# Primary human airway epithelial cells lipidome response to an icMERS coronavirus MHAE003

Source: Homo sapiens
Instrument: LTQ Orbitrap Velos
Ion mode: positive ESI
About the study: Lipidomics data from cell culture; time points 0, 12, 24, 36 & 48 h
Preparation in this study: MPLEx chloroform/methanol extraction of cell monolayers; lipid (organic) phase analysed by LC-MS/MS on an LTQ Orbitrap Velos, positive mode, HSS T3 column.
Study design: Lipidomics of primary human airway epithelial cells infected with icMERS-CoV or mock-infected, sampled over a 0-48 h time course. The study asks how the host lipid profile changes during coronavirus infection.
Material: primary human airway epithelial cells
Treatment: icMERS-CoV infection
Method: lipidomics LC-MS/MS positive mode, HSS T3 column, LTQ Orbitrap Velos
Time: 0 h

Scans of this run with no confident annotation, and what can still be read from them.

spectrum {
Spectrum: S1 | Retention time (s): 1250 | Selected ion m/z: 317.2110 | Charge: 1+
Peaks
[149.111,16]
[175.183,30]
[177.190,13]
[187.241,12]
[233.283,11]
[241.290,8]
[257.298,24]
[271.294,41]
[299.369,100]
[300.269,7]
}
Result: Composition C20H29O3+; not identified further. This scan alone may not settle the call. Some main peaks are unassigned, so the spectrum may be mixed.

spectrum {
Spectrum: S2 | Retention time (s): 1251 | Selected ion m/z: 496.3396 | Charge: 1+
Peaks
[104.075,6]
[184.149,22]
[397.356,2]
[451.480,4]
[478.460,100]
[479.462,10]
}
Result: Composition C24H51NO7P+; not identified further. This scan alone may not settle the call. Some main peaks are unassigned, so the spectrum may be mixed.

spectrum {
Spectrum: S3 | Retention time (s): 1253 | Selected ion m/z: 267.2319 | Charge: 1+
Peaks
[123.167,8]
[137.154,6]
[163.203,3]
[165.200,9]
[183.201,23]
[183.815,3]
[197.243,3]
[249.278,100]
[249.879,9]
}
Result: Composition C17H31O2+; not identified further. This scan alone may not settle the call. Some main peaks are unassigned, so the spectrum may be mixed.

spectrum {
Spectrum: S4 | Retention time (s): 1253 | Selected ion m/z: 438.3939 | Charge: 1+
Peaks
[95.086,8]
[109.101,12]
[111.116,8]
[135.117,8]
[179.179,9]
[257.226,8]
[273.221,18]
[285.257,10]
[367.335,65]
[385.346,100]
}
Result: Fragments: 385.346 C27H45O+, 367.335 C27H43+, 179.179 C13H23+, 109.101 C8H13+. Ion C27H52NO3+, likely [M+NH4]+ of C27H48O3; structure open. Class: Steroids and steroid derivatives.
Possible structures for C27H48O3 [M+NH4]+ (probability): Cholestane-3,5,6-triol, CC(C)CCCC(C)C1CCC2C3CC(O)C4(O)CC(O)CCC4(C)C3CCC12C (0.07); 5beta-Cholestane-3beta,7alpha,25-triol, CC(CCCC(C)(C)O)C1CCC2C3C(O)CC4CC(O)CCC4(C)C3CCC12C (0.04); 5beta-cholestane-3alpha,7alpha,12alpha-triol, CC(C)CCCC(C)C1CCC2C3C(O)CC4CC(O)CCC4(C)C3CC(O)C12C (0.04); something else (0.85)

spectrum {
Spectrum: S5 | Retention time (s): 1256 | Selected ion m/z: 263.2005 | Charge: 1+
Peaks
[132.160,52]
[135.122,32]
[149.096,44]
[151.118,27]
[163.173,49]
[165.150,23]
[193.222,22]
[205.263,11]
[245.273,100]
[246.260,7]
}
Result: Composition C17H27O2+; not identified further. This scan alone may not settle the call. Some main peaks are unassigned, so the spectrum may be mixed.

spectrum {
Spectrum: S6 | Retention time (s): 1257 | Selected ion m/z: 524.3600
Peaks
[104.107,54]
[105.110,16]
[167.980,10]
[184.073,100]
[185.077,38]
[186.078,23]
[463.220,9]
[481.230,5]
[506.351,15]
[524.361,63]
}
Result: Precursor loses H2O to 506.351. Best ion formula, uncertain: C26H53NO7P+. What was isolated is the M+2 isotope of that ion.

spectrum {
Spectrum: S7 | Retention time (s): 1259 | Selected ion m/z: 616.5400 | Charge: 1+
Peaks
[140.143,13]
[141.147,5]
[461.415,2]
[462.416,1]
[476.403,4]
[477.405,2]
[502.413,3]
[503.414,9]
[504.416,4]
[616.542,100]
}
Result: Reads as inorganic or metal-containing ion. This scan alone may not settle the call.

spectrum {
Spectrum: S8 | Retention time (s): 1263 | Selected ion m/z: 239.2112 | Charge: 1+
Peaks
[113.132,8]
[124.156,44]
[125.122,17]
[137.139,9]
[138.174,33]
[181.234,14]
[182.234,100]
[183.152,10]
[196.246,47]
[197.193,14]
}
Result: Composition C14H27N2O+; not identified further. This scan alone may not settle the call. Some main peaks are unassigned, so the spectrum may be mixed.

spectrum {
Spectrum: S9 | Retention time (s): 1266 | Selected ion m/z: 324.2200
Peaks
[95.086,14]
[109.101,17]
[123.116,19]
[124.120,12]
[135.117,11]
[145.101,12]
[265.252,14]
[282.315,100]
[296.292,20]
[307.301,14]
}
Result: Small ions: 145.101 C11H13+, 135.117 C10H15+, 123.116 C9H15+, 109.101 C8H13+, 95.086 C7H11+.

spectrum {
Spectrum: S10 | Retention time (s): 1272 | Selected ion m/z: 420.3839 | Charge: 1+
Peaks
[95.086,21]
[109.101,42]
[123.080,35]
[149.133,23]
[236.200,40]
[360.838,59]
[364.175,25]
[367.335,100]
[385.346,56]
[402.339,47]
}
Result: Precursor loses H2O + NH3 to 385.346. Best ion formula, uncertain: C27H50NO2+. Class: Steroids and steroid derivatives.

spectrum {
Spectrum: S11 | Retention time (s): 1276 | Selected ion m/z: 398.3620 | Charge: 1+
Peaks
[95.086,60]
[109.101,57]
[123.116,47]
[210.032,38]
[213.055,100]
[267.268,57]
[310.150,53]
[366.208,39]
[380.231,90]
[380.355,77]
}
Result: Peaks explained: 267.268 C18H35O+, 109.101 C8H13+, 95.086 C7H11+. Composition C24H48NO3+; not identified further.

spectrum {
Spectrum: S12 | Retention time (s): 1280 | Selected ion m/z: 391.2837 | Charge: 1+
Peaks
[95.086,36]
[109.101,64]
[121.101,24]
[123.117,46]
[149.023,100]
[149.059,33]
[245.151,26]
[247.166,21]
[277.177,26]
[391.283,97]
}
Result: Main product ions: 149.023 C8H5O3+, 123.117 C9H15+, 109.101 C8H13+, 95.086 C7H11+. Best ion formula, uncertain: C24H39O4+.

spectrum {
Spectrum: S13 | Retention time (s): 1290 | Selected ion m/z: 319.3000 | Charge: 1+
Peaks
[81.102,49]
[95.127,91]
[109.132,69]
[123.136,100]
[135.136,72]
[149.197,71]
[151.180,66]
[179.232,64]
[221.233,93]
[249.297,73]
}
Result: Composition C22H39O+; not identified further. This scan alone may not settle the call. Some main peaks are unassigned, so the spectrum may be mixed.

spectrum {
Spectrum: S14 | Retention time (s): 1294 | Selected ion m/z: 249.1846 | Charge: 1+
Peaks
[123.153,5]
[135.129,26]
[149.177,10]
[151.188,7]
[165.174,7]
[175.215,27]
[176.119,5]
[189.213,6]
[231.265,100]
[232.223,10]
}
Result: Composition C16H25O2+; not identified further. This scan alone may not settle the call. Some main peaks are unassigned, so the spectrum may be mixed.

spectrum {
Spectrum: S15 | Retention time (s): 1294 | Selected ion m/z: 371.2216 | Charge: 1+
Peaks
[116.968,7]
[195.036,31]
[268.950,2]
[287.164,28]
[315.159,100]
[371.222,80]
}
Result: Precursor loses C4H8 to 315.159. Best ion formula, uncertain: C23H31O4+.
